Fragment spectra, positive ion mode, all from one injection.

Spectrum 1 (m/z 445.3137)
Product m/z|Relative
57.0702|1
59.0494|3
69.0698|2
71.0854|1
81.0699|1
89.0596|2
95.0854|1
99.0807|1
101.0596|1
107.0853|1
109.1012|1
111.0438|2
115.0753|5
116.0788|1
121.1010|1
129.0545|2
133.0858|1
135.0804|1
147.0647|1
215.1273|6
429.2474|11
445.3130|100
C22H46NaO7+; most likely C22H46O7 as [M+Na]+. No structure assigned. Likely class: Organooxygen compounds. Another ion of the same compound would help confirm this. Retention time: 387 s.

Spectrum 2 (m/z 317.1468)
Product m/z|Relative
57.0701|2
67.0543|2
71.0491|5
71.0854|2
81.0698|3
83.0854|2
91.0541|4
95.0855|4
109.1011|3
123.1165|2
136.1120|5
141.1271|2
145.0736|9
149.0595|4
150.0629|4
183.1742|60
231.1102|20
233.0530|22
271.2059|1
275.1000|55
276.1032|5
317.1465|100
Losses from the precursor: C3H6 to 275.1000. Ion formula probably C15H22N2NaO4+. Retention time: 328 s.
Chance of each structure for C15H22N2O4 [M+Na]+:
troxipide, COc1cc(C(=O)NC2CCCNC2)cc(OC)c1OC (0.18)
not listed (0.82)

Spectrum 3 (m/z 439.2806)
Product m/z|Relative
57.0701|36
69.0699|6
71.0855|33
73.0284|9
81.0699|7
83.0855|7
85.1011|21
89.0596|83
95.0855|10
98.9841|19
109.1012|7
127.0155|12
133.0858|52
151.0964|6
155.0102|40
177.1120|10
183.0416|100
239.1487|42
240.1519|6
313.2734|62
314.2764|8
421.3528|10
[M+H]+ of C21H43O7P; a weak lead is CCCCCCCCCCCCCCCC(=O)OCC(O)COP(=O)(O)OCC or something close to it. Likely class: Glycerophospholipids. Retention time: 452 s.
Chance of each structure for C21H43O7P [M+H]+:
CCCCCCCCCCCCCCCC(=O)OCC(O)COP(=O)(O)OCC (0.40)
CCCCCCCCCCCCCCCC(=O)OCC(O)COP(=O)(OC)OC (0.08)
[2,3-dihydroxypropoxy(hydroxy)phosphoryl] octadecanoate, CCCCCCCCCCCCCCCCCC(=O)OP(=O)(O)OCC(O)CO (0.03)
not listed (0.49)

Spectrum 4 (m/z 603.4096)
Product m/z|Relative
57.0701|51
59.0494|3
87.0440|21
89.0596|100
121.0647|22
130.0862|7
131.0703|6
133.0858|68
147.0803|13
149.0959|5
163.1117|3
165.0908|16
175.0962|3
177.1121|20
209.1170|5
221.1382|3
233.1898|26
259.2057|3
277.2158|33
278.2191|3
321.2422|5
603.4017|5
[M+H]+ of C32H58O10; best candidate, uncertain: Igepal CA, CC(C)(C)CC(C)(C)c1ccc(OCCOCCOCCOCCOCCOCCOCCOCCOCCO)cc1. Likely class: Benzene and substituted derivatives. Retention time: 400 s.
Chance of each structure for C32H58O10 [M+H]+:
Igepal CA, CC(C)(C)CC(C)(C)c1ccc(OCCOCCOCCOCCOCCOCCOCCOCCOCCO)cc1 (0.58)
not listed (0.42)

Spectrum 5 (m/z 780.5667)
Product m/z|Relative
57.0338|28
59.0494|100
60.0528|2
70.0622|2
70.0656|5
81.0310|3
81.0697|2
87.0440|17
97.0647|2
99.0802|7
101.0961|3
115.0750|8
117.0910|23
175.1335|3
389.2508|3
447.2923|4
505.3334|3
By mass alone: 117.0910 C6H13O2+, 115.0750 C6H11O2+, 87.0440 C4H7O2+, 59.0494 C3H7O+, 57.0338 C3H5O+. Retention time: 714 s.

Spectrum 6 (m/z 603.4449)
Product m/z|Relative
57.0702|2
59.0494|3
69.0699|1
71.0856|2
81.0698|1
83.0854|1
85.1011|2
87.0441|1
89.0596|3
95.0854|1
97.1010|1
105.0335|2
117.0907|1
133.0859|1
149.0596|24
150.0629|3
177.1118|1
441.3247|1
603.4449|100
C31H64NaO9+; most likely C31H64O9 as [M+Na]+. No structure assigned. Another ion of the same compound would help confirm this. Retention time: 500 s.

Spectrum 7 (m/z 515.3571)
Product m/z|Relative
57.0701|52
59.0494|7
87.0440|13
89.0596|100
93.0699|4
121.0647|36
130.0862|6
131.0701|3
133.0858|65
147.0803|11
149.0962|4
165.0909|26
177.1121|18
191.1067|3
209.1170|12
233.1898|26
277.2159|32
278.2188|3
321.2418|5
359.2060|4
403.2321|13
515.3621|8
[M+H]+ of C28H50O8, probably CC(C)(C)CC(C)(C)c1ccc(OCCOCCOCCOCCOCCOCCOCCO)cc1. Likely class: Benzene and substituted derivatives. Retention time: 401 s.
Chance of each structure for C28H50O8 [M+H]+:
CC(C)(C)CC(C)(C)c1ccc(OCCOCCOCCOCCOCCOCCOCCO)cc1 (0.71)
not listed (0.29)

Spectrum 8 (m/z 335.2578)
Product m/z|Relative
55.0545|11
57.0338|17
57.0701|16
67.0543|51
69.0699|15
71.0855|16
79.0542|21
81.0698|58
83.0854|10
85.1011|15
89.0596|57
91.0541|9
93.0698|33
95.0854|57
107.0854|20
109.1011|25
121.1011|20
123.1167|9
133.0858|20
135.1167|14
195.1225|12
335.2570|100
A weak lead: MG 18:3, C21H36O4, [M+H-H2O]+. Retention time: 395 s.

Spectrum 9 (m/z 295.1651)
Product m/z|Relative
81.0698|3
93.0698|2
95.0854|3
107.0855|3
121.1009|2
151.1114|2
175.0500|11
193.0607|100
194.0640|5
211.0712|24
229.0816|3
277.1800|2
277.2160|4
Ion formula probably C15H23N2O4+. Retention time: 329 s.
Chance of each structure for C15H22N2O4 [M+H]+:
Cc1ccc(NC(=O)OC(C)C)cc1NC(=O)OC(C)C (0.19)
not listed (0.81)

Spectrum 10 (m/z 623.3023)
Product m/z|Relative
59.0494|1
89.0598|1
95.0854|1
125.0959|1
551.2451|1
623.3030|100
[M+Na]+ of C30H48O12; best candidate, uncertain: (AA-BD)3 cyclic, O=C1CCCCC(=O)OCCCCOC(=O)CCCCC(=O)OCCCCOC(=O)CCCCC(=O)OCCCCO1. Another ion of the same compound would help confirm this. Retention time: 390 s.

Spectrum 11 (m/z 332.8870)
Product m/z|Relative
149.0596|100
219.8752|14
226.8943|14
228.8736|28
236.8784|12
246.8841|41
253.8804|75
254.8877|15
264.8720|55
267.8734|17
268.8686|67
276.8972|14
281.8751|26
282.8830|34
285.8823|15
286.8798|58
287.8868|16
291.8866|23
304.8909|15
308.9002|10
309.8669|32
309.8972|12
Likely inorganic or metal-containing ion. Retention time: 741 s.

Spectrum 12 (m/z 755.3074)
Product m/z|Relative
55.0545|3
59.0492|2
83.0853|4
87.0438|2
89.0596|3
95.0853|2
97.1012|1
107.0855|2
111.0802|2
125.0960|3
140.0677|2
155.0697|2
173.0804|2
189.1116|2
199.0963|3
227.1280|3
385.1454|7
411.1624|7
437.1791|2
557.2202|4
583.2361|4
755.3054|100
By mass alone: 155.0697 C8H11O3+, 125.0960 C8H13O+, 89.0596 C4H9O2+, 83.0853 C6H11+, 55.0545 C4H7+. Tentative formulas, best first: C31H51N2O19+ 0.49. Retention time: 352 s.

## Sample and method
Source given for the study: built environment
Acquired on: Q Exactive
Material: linoleum surface swab
Extract: 50% ethanol
Setting: research building
Method: C18 positive ESI Q Exactive Plus
Surface location: floor_stockroom
Project: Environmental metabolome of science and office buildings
